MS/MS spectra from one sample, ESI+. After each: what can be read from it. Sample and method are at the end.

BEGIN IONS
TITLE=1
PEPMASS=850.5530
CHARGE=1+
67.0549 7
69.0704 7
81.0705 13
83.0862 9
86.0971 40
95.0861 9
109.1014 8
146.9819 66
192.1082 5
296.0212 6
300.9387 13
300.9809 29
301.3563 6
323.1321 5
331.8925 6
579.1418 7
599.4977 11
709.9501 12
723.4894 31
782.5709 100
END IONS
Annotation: Small ions: 109.1014 C8H13+, 95.0861 C7H11+, 86.0971 C5H12N+, 83.0862 C6H11+, 81.0705 C6H9+, 69.0704 C5H9+, 67.0549 C5H7+. Often a marker: 86.0971 (leucine or isoleucine immonium); isomers are possible. Formula: undetermined. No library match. tR 8.4 min. CE 40.

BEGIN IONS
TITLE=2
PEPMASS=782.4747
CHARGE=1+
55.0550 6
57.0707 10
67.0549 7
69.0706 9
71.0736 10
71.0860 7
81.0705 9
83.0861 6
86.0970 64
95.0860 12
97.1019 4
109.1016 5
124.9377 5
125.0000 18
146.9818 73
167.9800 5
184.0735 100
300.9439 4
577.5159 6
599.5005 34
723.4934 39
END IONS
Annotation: Small ions: 95.0860 C7H11+, 86.0970 C5H12N+, 83.0861 C6H11+, 81.0705 C6H9+, 71.0860 C5H11+, 69.0706 C5H9+, 67.0549 C5H7+, 57.0707 C4H9+, 55.0550 C4H7+. Formula: undetermined. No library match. The spectrum may be mixed. tR 8.4 min. CE 40.

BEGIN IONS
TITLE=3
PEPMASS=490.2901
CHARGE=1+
57.0341 6 C3H5O+
57.0707 23 C4H9+
67.0546 5 C5H7+
69.0701 4 C5H9+
71.0734 7
71.0861 14 C5H11+
81.0701 7 C6H9+
85.1012 10 C6H13+
86.0971 43 C5H12N+
90.9766 9
95.0861 14 C7H11+
109.1011 5 C8H13+
123.1163 5 C9H15+
142.9383 7
146.9818 75 C2H5NaO4P+
217.8908 12
217.9185 9
285.2427 33 C17H33O3+
300.9625 7
355.1522 47
431.2168 100 C19H37NaO7P+
490.2888 97 C22H46NNaO7P+ precursor
END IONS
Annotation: A weak lead: LPC 14:0, C22H46NO7P, [M+Na]+. tR 8.4 min. CE 40.

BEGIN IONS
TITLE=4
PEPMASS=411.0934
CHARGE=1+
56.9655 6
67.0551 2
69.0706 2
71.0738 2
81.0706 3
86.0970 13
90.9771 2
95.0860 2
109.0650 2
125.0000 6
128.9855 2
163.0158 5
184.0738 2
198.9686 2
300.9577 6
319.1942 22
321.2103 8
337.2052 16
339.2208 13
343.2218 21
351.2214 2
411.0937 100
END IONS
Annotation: Small ions: 109.0650 C7H9O+, 95.0860 C7H11+, 86.0970 C5H12N+, 81.0706 C6H9+, 69.0706 C5H9+, 67.0551 C5H7+. Formula: undetermined. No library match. The spectrum may be mixed. tR 8.4 min. CE 40.

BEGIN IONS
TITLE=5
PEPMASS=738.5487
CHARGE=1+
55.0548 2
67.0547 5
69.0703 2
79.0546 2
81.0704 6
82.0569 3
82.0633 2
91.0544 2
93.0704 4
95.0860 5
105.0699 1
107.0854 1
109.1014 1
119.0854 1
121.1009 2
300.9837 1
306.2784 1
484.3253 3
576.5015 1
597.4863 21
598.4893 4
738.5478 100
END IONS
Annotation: Small ions: 121.1009 C9H13+, 119.0854 C9H11+, 109.1014 C8H13+, 107.0854 C8H11+, 105.0699 C8H9+, 95.0860 C7H11+, 93.0704 C7H9+, 91.0544 C7H7+, 81.0704 C6H9+, 79.0546 C6H7+, 69.0703 C5H9+, 67.0547 C5H7+, 55.0548 C4H7+. Candidate ion formulas, none certain: C40H77NNaO9+ (score 0.31, explains 89%). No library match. tR 8.4 min. CE 40.

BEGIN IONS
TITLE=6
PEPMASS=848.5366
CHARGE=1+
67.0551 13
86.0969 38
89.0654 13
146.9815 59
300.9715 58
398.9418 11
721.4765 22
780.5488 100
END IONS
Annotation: Small ions: 86.0969 C5H12N+, 67.0551 C5H7+. Often a marker: 86.0969 (leucine or isoleucine immonium); isomers are possible. Formula: undetermined. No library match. tR 8.4 min. CE 40.

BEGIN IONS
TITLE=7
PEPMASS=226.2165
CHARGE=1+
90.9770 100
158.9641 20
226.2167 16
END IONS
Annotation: Composition C14H28NO+; not identified further. This scan alone may not settle the call. Some main peaks are unassigned, so the spectrum may be mixed. The spectrum may be mixed. tR 8.4 min. CE 40.

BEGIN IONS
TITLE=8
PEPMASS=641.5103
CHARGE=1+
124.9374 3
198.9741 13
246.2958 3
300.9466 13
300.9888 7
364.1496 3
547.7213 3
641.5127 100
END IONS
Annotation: Likely inorganic or metal-containing ion. tR 8.4 min. CE 40.

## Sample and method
Organism or sample type: Triticum aestivum
Acquired on: Thermo Q Exactive HF-X Orbitrap
Material: grain
Extract: 80% methanol
Strain: Zhengmai 7698
Method: positive polarity, C18
Sample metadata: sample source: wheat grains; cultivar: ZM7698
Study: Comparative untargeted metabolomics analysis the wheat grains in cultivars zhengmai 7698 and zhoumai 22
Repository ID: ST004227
